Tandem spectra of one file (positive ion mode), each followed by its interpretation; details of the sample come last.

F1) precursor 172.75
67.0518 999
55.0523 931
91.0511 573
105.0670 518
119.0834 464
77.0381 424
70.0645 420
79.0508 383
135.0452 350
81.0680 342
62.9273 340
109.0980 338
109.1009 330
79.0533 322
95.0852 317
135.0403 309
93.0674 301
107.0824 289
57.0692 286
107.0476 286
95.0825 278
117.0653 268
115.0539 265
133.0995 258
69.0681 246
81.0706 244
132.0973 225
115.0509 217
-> No formula scored well. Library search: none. RT 12.9 min.

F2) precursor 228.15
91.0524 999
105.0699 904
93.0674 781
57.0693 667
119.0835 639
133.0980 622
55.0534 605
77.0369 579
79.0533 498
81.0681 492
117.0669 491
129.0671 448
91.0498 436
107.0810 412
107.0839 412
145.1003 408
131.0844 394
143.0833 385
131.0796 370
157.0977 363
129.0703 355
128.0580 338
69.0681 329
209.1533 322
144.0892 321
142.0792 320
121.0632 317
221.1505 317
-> Fragments with one fitting formula: 129.0703 C10H9+, 105.0699 C8H9+. No formula scored well. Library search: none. RT 12.8 min.

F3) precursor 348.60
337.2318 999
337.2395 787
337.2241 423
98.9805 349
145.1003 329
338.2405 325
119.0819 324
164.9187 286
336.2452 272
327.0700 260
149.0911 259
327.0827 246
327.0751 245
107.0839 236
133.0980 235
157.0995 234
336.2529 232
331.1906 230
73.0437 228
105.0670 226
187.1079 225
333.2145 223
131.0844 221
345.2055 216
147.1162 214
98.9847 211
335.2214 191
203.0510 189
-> Fragments with one fitting formula: 119.0819 C4H11N2O2+. No formula scored well. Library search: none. RT 12.8 min.

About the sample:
Source given for the study: Water
Method: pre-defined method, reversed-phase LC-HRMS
Material: river water passive sampler extract
Keywords: Network
